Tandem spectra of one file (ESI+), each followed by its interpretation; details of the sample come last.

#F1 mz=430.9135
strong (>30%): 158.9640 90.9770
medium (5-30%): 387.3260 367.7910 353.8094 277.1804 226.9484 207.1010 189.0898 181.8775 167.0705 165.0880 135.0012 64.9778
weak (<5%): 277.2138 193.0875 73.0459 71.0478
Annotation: Likely salt cluster ion: C6H6O12Na7+.

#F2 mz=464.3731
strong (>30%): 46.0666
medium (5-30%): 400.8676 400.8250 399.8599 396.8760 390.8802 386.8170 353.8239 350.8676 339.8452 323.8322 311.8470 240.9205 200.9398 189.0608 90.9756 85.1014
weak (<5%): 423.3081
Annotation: Tentative composition C28H50NO4+.

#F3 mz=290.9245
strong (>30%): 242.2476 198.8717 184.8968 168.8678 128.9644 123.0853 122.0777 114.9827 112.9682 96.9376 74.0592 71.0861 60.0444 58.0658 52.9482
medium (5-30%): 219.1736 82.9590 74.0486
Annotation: Low-mass fragments fit 60.0444 C2H6NO+.

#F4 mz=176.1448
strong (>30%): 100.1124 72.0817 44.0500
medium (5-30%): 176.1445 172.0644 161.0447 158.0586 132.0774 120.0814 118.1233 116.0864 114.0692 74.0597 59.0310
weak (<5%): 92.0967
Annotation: Losses from the precursor: C4H8 to 120.0814.

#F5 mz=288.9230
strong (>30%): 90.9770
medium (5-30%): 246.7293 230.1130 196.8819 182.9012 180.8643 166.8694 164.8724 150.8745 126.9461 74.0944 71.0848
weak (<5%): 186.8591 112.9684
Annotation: Likely inorganic or metal-containing ion.

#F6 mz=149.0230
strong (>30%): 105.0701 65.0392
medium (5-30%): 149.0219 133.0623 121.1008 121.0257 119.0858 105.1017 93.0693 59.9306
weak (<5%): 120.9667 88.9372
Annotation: Composition C8H5O3+; not identified further.

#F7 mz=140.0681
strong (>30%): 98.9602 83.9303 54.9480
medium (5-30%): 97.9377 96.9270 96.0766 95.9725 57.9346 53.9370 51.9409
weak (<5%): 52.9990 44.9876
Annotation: Likely inorganic or metal-containing ion.

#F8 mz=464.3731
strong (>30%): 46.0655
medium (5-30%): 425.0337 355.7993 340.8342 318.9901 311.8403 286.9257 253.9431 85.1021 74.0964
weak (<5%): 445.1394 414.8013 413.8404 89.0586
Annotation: Tentative composition C28H50NO4+.
Peak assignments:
74.0964: C4H12N+
46.0655: C2H8N+

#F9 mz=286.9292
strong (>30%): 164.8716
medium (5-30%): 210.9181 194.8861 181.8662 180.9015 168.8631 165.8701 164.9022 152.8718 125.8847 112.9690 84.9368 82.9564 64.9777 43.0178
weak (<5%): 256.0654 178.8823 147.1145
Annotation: Likely inorganic or metal-containing ion.

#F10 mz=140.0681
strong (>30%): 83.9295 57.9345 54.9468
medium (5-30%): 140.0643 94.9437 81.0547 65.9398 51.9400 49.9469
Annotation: Likely inorganic or metal-containing ion. A better scan would help confirm this.

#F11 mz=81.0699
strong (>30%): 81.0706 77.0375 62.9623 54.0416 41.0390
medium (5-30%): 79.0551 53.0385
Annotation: The ion at 41.0390 would be the monomer if this is a proton-bound dimer. Losses from the precursor: C2H4 to 53.0385. Low-mass fragments fit 53.0385 C4H5+.

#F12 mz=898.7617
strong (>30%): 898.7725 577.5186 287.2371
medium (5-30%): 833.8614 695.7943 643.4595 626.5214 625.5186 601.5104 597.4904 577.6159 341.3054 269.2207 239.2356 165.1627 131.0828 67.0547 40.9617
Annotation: Unassigned.

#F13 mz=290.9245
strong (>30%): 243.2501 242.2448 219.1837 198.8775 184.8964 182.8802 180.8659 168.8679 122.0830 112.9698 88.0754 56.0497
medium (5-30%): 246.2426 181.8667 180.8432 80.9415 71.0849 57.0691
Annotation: Low-mass fragments fit 88.0754 C4H10NO+, 56.0497 C3H6N+.

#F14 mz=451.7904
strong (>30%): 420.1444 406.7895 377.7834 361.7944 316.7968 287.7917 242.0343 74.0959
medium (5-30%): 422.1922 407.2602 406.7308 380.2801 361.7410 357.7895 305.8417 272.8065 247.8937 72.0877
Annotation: Likely inorganic or metal-containing ion.

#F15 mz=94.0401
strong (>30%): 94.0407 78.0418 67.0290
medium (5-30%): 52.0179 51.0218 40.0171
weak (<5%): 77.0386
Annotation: Tentative composition C4H4N3+. This spectrum alone may not be enough to confirm it.
Ranked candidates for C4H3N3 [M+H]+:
0.06 1H-imidazole-5-carbonitrile, N#Cc1cnc[nH]1
0.05 2-(aminomethylidene)propanedinitrile, N#CC(C#N)=CN
0.89 something else
Peak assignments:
94.0407: C4H4N3+ precursor
67.0290: C3H3N2+ (HCN lost)
52.0179: C3H2N+ (CH2N2 lost)
40.0171: C2H2N+ (C2H2N2 lost)

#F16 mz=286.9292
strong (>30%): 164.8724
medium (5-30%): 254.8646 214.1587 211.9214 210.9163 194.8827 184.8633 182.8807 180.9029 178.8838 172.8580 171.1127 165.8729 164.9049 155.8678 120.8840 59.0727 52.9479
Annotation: Likely inorganic or metal-containing ion.

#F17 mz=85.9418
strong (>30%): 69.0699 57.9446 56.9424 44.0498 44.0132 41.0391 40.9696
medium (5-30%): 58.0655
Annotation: No confident match or formula.

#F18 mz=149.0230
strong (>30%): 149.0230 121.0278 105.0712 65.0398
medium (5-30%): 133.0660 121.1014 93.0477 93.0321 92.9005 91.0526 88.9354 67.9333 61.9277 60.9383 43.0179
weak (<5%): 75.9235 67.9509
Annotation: Tentative composition C8H5O3+. A better scan would help confirm this.

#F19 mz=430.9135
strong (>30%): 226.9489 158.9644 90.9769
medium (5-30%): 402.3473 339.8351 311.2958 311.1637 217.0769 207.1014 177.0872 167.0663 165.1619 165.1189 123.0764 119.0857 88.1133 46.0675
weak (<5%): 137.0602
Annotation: Likely inorganic or metal-containing ion.

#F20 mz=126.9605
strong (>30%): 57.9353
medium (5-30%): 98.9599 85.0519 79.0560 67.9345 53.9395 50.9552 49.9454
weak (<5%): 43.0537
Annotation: Likely inorganic or metal-containing ion.

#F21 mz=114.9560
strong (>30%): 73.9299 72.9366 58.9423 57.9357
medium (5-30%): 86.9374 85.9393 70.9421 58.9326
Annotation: Likely inorganic or metal-containing ion.

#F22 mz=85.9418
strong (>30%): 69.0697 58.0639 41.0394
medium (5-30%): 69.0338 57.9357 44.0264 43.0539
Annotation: No annotation.

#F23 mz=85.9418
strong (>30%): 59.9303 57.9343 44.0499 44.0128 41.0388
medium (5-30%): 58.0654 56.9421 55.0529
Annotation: Not annotated.

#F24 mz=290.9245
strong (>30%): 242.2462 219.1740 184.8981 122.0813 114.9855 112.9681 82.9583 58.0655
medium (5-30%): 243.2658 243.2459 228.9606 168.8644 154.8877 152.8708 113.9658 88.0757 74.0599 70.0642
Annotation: Low-mass fragments fit 88.0757 C4H10NO+, 74.0599 C3H8NO+, 58.0655 C3H8N+.

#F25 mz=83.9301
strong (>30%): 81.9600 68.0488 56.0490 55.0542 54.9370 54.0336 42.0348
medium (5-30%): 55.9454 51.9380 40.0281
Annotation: No annotation.

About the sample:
Organism: Homo sapiens
Instrument: 6545 Q-TOF LC/MS
Study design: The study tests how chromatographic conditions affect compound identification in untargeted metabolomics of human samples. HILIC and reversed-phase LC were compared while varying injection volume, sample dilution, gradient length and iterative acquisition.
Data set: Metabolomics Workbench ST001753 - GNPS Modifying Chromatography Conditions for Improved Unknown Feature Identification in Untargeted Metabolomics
